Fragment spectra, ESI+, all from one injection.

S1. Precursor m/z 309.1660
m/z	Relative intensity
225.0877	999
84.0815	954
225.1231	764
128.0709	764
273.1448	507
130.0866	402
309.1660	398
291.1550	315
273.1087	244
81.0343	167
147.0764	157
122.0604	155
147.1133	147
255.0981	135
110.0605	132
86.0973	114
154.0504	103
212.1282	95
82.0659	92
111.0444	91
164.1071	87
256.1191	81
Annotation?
Likely fructosyl-lysine, NC(CCCCNCC(=O)C(O)C(O)C(O)CO)C(=O)O (C12H24N2O7, [M+H]+). Likely class: Carboxylic acids and derivatives. Confidence 0.79. RT = 34 s.
Annotated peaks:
81.0343: C5H5O+
82.0659: C5H8N+
84.0815: C5H10N+
86.0973: C5H12N+
110.0605: C6H8NO+
111.0444: C6H7O2+
122.0604: C7H8NO+
128.0709: C6H10NO2+
130.0866: C6H12NO2+
147.0764: C5H11N2O3+
147.1133: C6H15N2O2+
154.0504: C7H8NO3+
164.1071: C10H14NO+
225.0877: C10H13N2O4+ loss of C2H12O3
256.1191: C12H18NO5+ loss of 2 H2O + NH3
273.1448: C12H21N2O5+ loss of 2 H2O
309.1660: C12H25N2O7+ precursor
Candidates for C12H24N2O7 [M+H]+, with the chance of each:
0.79 fructosyl-lysine, NC(CCCCNCC(=O)C(O)C(O)C(O)CO)C(=O)O
0.21 not listed

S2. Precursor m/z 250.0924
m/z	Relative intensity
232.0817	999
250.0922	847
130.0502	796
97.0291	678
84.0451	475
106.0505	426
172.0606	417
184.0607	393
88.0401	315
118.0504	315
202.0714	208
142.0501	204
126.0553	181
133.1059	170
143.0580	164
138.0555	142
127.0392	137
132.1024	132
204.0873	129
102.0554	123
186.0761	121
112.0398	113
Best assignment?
Composition C9H16NO7+; not identified further. Confidence 1.00. RT = 36 s.
Annotated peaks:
84.0451: C4H6NO+
88.0401: C3H6NO2+
97.0291: C5H5O2+
102.0554: C4H8NO2+
106.0505: C3H8NO3+
112.0398: C5H6NO2+
118.0504: C4H8NO3+
126.0553: C6H8NO2+
127.0392: C6H7O3+
130.0502: C5H8NO3+
132.1024: C6H14NO2+
138.0555: C7H8NO2+
142.0501: C6H8NO3+
172.0606: C7H10NO4+ loss of C2H6O3
184.0607: C8H10NO4+ loss of CH6O3
186.0761: C8H12NO4+ loss of CH2O2 + H2O
202.0714: C8H12NO5+ loss of CH4O2
204.0873: C8H14NO5+ loss of CH2O2
250.0922: C9H16NO7+ precursor
Candidates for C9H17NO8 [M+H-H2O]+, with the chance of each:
0.06 N-(1-Deoxy-1-fructosyl)serine, O=C(O)C(CO)NCC1(O)OC(CO)C(O)C1O
0.05 O=C(O)C(CO)NCC(=O)C(O)C(O)C(O)CO
0.05 O=C(O)C(CO)NCC1(O)OCC(O)C(O)C1O
0.03 O=CC(NC(CO)C(=O)O)C(O)C(O)C(O)CO (in silico)
0.81 not listed

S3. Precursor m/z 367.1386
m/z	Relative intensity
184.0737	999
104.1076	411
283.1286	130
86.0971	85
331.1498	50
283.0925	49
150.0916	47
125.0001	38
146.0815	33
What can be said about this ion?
The ion at 184.0737 would be the monomer if this is a proton-bound dimer. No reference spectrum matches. No formula scored well. By mass alone: 104.1076 C5H14NO+, 86.0971 C5H12N+. Commonly read as 104.1076 (choline), though other structures fit. RT = 37 s

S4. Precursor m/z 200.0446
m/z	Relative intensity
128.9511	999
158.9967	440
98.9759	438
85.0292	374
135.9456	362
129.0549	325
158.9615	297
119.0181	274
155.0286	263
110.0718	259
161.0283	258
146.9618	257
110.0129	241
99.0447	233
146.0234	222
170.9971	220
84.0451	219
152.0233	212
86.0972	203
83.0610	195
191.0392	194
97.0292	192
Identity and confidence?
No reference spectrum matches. No formula scored well. By mass alone: 97.0292 C5H5O2+, 84.0451 C4H6NO+. Commonly read as 84.0451 (glutamate or glutamine fragment), though other structures fit. RT = 37 s

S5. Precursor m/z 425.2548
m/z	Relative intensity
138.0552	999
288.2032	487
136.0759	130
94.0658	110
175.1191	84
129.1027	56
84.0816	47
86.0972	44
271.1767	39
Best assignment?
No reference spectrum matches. No formula scored well. By mass alone: 129.1027 C6H13N2O+, 94.0658 C6H8N+. RT = 38 s

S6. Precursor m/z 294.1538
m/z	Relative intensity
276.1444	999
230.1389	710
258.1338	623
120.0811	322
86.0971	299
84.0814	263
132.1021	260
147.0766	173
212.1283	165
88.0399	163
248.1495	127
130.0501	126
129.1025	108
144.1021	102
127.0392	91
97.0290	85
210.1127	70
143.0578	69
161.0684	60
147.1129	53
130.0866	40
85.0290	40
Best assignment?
C12H24NO7+; most likely C12H23NO7 as [M+H]+. No structure assigned. Likely class: Carboxylic acids and derivatives. Confidence 0.92. RT = 39 s.
Annotated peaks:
84.0814: C5H10N+
86.0971: C5H12N+
88.0399: C3H6NO2+
97.0290: C5H5O2+
120.0811: C8H10N+
127.0392: C6H7O3+
130.0501: C5H8NO3+
130.0866: C6H12NO2+
132.1021: C6H14NO2+
144.1021: C7H14NO2+
210.1127: C11H16NO3+ loss of CH8O4
212.1283: C11H18NO3+ loss of CH6O4
230.1389: C11H20NO4+ loss of CH2O2 + H2O
Candidates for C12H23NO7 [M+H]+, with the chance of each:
0.07 CC(C)CC(NC(C=O)C(O)C(O)C(O)CO)C(=O)O
0.06 CC(C)CC(NCC(=O)C(O)C(O)C(O)CO)C(=O)O
0.87 not listed

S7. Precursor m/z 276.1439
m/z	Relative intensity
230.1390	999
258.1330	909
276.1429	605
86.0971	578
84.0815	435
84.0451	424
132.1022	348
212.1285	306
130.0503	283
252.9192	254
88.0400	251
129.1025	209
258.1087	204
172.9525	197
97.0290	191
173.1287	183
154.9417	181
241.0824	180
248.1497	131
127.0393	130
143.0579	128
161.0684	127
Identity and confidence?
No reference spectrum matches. No formula scored well. Mass differences fit CO to 248.1497, CH2O2 to 230.1390, CH2O2 + H2O to 212.1285. By mass alone: 130.0503 C5H8NO3+, 97.0290 C5H5O2+, 88.0400 C3H6NO2+, 86.0971 C5H12N+, 84.0815 C5H10N+, 84.0451 C4H6NO+. Commonly read as 86.0971 (leucine or isoleucine immonium), 84.0815 (lysine or pipecolate immonium), 84.0451 (glutamate or glutamine fragment), though other structures fit. RT = 40 s

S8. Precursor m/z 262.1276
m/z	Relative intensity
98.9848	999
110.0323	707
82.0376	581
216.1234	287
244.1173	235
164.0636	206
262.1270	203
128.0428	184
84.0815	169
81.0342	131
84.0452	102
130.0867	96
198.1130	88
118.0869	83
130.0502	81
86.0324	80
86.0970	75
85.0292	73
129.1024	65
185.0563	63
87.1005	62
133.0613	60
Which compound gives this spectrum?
Tentative composition C11H20NO6+. A better scan would help confirm this. Some main peaks are unassigned, so the spectrum may be mixed. RT = 42 s

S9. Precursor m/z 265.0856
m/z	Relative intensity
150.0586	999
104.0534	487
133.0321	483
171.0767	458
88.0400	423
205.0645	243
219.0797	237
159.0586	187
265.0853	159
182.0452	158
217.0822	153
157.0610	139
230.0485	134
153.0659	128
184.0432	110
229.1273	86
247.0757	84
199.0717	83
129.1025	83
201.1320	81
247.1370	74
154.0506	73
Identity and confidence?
Tentatively Asp-Met, CSCCC(NC(=O)C(N)CC(=O)O)C(=O)O or a related isomer (C9H16N2O5S, [M+H]+). Likely class: Carboxylic acids and derivatives. Confidence 0.63. RT = 51 s.
Annotated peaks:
88.0400: C3H6NO2+
104.0534: C4H10NS+
129.1025: C6H13N2O+
133.0321: C5H9O2S+
150.0586: C5H12NO2S+
153.0659: C7H9N2O2+
154.0506: C7H8NO3+
157.0610: C6H9N2O3+
159.0586: C6H11N2OS+
171.0767: C7H11N2O3+ loss of C2H6O2S
182.0452: C8H8NO4+ loss of CH9NOS
184.0432: C8H10NO2S+ loss of CH7NO3
199.0717: C8H11N2O4+ loss of CH6OS
205.0645: C7H13N2O3S+ loss of C2H4O2
217.0822: C8H13N2O5+ loss of CH4S
230.0485: C9H12NO4S+ loss of H2O + NH3
247.0757: C9H15N2O4S+ loss of H2O
265.0853: C9H17N2O5S+ precursor
Candidates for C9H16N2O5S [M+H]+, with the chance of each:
0.63 Asp-Met, CSCCC(NC(=O)C(N)CC(=O)O)C(=O)O
0.37 not listed

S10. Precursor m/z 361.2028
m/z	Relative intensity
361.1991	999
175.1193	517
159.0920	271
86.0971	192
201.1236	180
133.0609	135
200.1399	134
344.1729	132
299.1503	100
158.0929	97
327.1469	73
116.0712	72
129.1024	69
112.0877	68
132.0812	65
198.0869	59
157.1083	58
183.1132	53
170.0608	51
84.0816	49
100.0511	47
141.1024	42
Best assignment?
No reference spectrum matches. No formula scored well. By mass alone: 159.0920 C10H11N2+, 158.0929 C6H12N3O2+, 132.0812 C9H10N+, 116.0712 C5H10NO2+, 112.0877 C5H10N3+, 100.0511 C3H6N3O+, 86.0971 C5H12N+, 84.0816 C5H10N+. Commonly read as 159.0920 (tryptophan immonium), 86.0971 (leucine or isoleucine immonium), though other structures fit. RT = 52 s

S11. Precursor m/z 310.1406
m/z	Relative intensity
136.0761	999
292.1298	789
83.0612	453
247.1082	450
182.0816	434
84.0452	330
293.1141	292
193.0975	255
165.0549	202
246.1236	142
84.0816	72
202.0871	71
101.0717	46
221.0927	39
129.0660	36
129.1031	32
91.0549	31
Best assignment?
Likely Gln-Tyr, NC(=O)CCC(N)C(=O)NC(Cc1ccc(O)cc1)C(=O)O or a close isomer (C14H19N3O5, [M+H]+). Likely class: Carboxylic acids and derivatives. Confidence 0.71. RT = 55 s.
Annotated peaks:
83.0612: C4H7N2+
84.0452: C4H6NO+
84.0816: C5H10N+
101.0717: C4H9N2O+
136.0761: C8H10NO+
165.0549: C9H9O3+
182.0816: C9H12NO3+
193.0975: C10H13N2O2+
202.0871: C12H12NO2+
247.1082: C13H15N2O3+ loss of CH5NO2
292.1298: C14H18N3O4+ loss of H2O
293.1141: C14H17N2O5+ loss of NH3
Candidates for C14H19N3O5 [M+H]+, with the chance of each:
0.71 Gln-Tyr, NC(=O)CCC(N)C(=O)NC(Cc1ccc(O)cc1)C(=O)O
0.29 not listed

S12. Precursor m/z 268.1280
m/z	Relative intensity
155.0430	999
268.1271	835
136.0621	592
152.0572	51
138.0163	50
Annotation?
C10H19N3NaO4+; most likely C10H19N3O4 as [M+Na]+. No structure assigned. Likely class: Carboxylic acids and derivatives. Confidence 0.89. RT = 58 s.
Annotated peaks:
136.0621: C4H10NO4+
138.0163: C4H5NNaO3+
155.0430: C4H8N2NaO3+
268.1271: C10H19N3NaO4+ precursor
Candidates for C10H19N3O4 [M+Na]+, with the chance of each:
0.09 Ile-Asn, CCC(C)C(N)C(=O)NC(CC(N)=O)C(=O)O
0.05 leucylasparagine, CC(C)CC(N)C(=O)NC(CC(N)=O)C(=O)O
0.86 not listed

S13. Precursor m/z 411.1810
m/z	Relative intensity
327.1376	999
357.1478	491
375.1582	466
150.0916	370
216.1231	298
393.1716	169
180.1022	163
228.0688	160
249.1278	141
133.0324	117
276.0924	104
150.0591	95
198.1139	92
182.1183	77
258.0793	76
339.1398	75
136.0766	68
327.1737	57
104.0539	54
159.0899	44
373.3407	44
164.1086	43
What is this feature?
C16H31N2O8S+; most likely C16H30N2O8S as [M+H]+. No structure assigned. Confidence 0.87. RT = 60 s.
Annotated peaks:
104.0539: C4H10NS+
133.0324: C5H9O2S+
136.0766: C8H10NO+
150.0591: C5H12NO2S+
150.0916: C9H12NO+
164.1086: C10H14NO+
180.1022: C10H14NO2+
182.1183: C10H16NO2+
198.1139: C10H16NO3+
249.1278: C10H21N2O3S+
276.0924: C11H18NO5S+
339.1398: C16H23N2O4S+ loss of H8O4
393.1716: C16H29N2O7S+ loss of H2O
Candidates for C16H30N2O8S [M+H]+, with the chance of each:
0.09 CSCCC(NC(=O)C(NCC(=O)C(O)C(O)C(O)CO)C(C)C)C(=O)O (in silico)
0.04 CSCCC(NC(=O)C(NCC1(O)OCC(O)C(O)C1O)C(C)C)C(=O)O (in silico)
0.87 not listed

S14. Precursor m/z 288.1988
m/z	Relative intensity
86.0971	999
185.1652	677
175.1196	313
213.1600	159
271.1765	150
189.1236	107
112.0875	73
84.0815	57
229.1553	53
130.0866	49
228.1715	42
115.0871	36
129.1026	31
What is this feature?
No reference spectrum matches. No formula scored well. By mass alone: 86.0971 C5H12N+, 84.0815 C5H10N+. Commonly read as 86.0971 (leucine or isoleucine immonium), though other structures fit. RT = 61 s

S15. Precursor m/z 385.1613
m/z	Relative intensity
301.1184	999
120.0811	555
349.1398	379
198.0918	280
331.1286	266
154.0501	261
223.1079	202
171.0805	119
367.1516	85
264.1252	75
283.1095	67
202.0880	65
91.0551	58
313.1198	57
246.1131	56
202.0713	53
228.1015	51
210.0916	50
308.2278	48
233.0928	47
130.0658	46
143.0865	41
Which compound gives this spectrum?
C17H25N2O8+; most likely C17H24N2O8 as [M+H]+. No structure assigned. Likely class: Carboxylic acids and derivatives. Confidence 0.98. RT = 73 s.
Annotated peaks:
91.0551: C7H7+
120.0811: C8H10N+
130.0658: C9H8N+
143.0865: C11H11+
154.0501: C7H8NO3+
171.0805: C12H11O+
198.0918: C13H12NO+
202.0713: C8H12NO5+
202.0880: C12H12NO2+
210.0916: C14H12NO+
223.1079: C11H15N2O3+
233.0928: C12H13N2O3+
246.1131: C14H16NO3+
264.1252: C14H18NO4+
283.1095: C16H15N2O3+
313.1198: C17H17N2O4+ loss of H8O4
331.1286: C14H21NO8+•
367.1516: C17H23N2O7+ loss of H2O
Candidates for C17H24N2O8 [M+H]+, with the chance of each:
0.09 O=C(O)CNC(=O)C(Cc1ccccc1)NCC(=O)C(O)C(O)C(O)CO (in silico)
0.06 O=C(O)CNC(=O)C(Cc1ccccc1)NCC1(O)OC(CO)C(O)C1O (in silico)
0.85 not listed

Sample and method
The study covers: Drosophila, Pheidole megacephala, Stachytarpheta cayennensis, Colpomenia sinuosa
Mass spectrometer: Q Exactive
Material: insect
Method: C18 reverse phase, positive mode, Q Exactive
Latitude and longitude as deposited: 21.64 N, 158.05 W
Extract: methanol-water (4:1)
Study: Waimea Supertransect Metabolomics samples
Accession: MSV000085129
